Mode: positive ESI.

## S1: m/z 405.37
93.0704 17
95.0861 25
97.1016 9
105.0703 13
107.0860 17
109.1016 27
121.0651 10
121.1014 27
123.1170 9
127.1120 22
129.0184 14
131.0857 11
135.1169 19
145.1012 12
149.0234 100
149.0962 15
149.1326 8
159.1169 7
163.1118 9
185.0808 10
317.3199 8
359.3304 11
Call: By mass alone: 135.1169 C10H15+, 127.1120 C8H15O+, 121.1014 C9H13+, 109.1016 C8H13+, 95.0861 C7H11+. Observed at 3103 s.

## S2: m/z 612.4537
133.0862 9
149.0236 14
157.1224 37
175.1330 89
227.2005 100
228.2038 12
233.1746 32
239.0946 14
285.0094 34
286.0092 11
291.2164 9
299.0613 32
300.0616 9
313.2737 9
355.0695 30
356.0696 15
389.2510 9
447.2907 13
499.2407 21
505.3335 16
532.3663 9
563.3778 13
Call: Unassigned. Observed at 3103 s.

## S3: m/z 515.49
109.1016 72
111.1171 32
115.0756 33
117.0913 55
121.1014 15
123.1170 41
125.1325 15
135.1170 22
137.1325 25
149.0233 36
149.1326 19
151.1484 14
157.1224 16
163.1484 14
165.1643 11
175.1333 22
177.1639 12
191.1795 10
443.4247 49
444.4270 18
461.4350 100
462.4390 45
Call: By mass alone: 123.1170 C9H15+, 117.0913 C6H13O2+, 115.0756 C6H11O2+, 111.1171 C8H15+, 109.1016 C8H13+. Observed at 3103 s.

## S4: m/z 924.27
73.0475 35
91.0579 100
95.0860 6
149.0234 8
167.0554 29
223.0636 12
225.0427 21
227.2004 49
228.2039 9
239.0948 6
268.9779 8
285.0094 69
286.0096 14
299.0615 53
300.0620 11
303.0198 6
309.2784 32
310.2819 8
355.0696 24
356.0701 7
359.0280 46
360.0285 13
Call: Likely siloxane background ion. Confidence 0.95. Observed at 3105 s.

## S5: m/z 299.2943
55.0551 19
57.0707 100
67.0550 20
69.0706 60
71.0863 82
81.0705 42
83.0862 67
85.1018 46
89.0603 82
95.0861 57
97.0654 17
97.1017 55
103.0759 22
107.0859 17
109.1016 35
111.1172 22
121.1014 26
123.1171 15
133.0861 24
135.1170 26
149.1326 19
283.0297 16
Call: By mass alone: 95.0861 C7H11+, 89.0603 C4H9O2+, 83.0862 C6H11+, 71.0863 C5H11+, 69.0706 C5H9+. Often a marker: 89.0603 (polyethylene glycol unit); isomers are possible. Observed at 3108 s.

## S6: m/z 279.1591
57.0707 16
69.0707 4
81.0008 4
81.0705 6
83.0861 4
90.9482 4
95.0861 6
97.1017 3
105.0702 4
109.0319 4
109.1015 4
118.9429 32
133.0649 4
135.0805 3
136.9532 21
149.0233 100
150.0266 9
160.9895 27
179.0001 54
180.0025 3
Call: By mass alone: 95.0861 C7H11+, 81.0705 C6H9+, 57.0707 C4H9+. Observed at 3108 s.

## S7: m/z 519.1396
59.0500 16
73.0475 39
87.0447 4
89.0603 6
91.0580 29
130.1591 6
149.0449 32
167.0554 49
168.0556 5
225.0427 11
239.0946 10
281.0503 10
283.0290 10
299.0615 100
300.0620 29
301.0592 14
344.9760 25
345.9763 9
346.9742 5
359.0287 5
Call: Likely siloxane background ion. Confidence 0.95. Observed at 3109 s.

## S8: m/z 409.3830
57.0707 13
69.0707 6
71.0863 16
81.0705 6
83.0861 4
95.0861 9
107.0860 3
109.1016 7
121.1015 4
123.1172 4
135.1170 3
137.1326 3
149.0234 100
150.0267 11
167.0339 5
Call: By mass alone: 109.1016 C8H13+, 95.0861 C7H11+, 81.0705 C6H9+, 71.0863 C5H11+, 57.0707 C4H9+. Observed at 3110 s.

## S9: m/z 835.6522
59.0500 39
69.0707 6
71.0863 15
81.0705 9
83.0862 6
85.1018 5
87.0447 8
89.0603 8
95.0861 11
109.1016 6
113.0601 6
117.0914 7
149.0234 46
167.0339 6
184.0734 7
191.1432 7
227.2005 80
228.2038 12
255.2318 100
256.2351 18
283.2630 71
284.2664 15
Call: By mass alone: 95.0861 C7H11+, 87.0447 C4H7O2+, 81.0705 C6H9+, 71.0863 C5H11+, 59.0500 C3H7O+. Observed at 3111 s.

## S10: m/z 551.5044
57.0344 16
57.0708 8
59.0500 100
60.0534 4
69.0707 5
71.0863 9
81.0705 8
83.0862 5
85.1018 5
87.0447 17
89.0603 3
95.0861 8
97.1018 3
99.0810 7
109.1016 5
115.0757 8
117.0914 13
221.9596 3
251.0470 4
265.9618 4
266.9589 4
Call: By mass alone: 117.0914 C6H13O2+, 95.0861 C7H11+, 87.0447 C4H7O2+, 71.0863 C5H11+, 59.0500 C3H7O+. Observed at 3111 s.

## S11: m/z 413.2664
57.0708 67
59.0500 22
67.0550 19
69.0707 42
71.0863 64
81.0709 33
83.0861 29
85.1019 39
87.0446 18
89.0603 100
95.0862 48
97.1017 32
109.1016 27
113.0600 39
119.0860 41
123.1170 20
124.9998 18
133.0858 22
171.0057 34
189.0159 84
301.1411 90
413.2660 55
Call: By mass alone: 119.0860 C9H11+, 95.0862 C7H11+, 89.0603 C4H9O2+, 71.0863 C5H11+, 69.0707 C5H9+. Often a marker: 89.0603 (polyethylene glycol unit); isomers are possible. Observed at 3114 s.

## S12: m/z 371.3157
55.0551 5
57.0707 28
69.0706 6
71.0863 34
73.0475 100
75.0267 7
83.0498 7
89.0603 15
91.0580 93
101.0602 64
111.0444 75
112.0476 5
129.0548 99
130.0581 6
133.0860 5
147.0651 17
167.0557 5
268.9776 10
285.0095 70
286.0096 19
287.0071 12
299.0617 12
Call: By mass alone: 129.0548 C6H9O3+, 111.0444 C6H7O2+, 101.0602 C5H9O2+, 89.0603 C4H9O2+, 71.0863 C5H11+. Often a marker: 89.0603 (polyethylene glycol unit); isomers are possible. Observed at 3114 s.

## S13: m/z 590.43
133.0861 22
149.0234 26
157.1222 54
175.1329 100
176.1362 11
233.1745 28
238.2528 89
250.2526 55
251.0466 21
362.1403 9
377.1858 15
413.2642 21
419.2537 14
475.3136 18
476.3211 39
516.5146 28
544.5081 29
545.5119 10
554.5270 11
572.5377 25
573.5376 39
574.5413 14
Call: Not annotated. Observed at 3114 s.

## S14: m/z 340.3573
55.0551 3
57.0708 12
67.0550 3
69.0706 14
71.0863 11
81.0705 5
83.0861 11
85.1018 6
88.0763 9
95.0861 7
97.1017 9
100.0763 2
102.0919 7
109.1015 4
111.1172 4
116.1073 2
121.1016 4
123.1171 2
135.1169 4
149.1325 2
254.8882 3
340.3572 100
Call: By mass alone: 97.1017 C7H13+, 88.0763 C4H10NO+, 83.0861 C6H11+, 71.0863 C5H11+, 69.0706 C5H9+. Observed at 3114 s.

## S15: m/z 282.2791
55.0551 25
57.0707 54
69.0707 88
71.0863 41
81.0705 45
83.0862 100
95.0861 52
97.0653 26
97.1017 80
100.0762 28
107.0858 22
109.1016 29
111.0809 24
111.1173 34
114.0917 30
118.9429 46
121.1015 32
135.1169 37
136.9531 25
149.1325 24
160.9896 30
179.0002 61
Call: By mass alone: 97.1017 C7H13+, 95.0861 C7H11+, 83.0862 C6H11+, 81.0705 C6H9+, 69.0707 C5H9+. Observed at 3115 s.

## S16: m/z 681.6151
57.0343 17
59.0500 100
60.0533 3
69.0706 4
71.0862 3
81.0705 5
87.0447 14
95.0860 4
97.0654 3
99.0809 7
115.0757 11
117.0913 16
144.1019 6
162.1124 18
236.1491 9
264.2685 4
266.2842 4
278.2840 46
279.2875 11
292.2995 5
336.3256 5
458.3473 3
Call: By mass alone: 117.0913 C6H13O2+, 115.0757 C6H11O2+, 87.0447 C4H7O2+, 59.0500 C3H7O+, 57.0343 C3H5O+. Observed at 3115 s.

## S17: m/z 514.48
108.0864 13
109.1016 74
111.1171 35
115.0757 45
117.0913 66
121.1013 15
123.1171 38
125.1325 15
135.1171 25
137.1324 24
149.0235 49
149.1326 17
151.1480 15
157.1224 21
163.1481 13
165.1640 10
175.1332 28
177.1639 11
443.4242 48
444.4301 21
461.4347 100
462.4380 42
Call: By mass alone: 123.1171 C9H15+, 117.0913 C6H13O2+, 115.0757 C6H11O2+, 111.1171 C8H15+, 109.1016 C8H13+. Observed at 3117 s.

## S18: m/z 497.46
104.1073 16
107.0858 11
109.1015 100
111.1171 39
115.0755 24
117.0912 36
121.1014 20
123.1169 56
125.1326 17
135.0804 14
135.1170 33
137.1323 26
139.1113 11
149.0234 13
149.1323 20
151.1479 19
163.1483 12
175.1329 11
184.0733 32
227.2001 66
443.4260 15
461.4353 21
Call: By mass alone: 135.1170 C10H15+, 123.1169 C9H15+, 117.0912 C6H13O2+, 111.1171 C8H15+, 109.1015 C8H13+. Observed at 3118 s.

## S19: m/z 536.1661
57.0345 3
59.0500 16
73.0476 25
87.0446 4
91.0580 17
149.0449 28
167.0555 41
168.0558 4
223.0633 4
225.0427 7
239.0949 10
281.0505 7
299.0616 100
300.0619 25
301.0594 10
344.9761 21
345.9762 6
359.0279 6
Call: Likely siloxane background ion. Confidence 0.95. Observed at 3118 s.

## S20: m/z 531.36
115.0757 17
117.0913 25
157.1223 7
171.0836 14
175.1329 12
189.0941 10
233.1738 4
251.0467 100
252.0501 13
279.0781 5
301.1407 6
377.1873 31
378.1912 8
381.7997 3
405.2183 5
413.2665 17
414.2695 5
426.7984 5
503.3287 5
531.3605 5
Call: By mass alone: 117.0913 C6H13O2+, 115.0757 C6H11O2+. Observed at 3120 s.

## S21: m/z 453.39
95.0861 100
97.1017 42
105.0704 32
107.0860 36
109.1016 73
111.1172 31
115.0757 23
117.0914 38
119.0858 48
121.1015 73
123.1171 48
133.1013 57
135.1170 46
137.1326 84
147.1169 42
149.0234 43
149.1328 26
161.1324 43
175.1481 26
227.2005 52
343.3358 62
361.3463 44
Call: Possibly a dimer of the ion at 227.2005. By mass alone: 137.1326 C10H17+, 121.1015 C9H13+, 119.0858 C9H11+, 109.1016 C8H13+, 95.0861 C7H11+. Observed at 3120 s.

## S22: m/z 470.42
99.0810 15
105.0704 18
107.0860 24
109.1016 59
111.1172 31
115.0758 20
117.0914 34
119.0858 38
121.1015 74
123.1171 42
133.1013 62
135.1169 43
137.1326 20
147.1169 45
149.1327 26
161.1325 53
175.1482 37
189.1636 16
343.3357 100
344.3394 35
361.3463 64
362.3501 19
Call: By mass alone: 147.1169 C11H15+, 135.1169 C10H15+, 123.1171 C9H15+, 121.1015 C9H13+, 109.1016 C8H13+. Observed at 3121 s.

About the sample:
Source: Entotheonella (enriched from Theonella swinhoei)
Instrument: Q Exactive
Project: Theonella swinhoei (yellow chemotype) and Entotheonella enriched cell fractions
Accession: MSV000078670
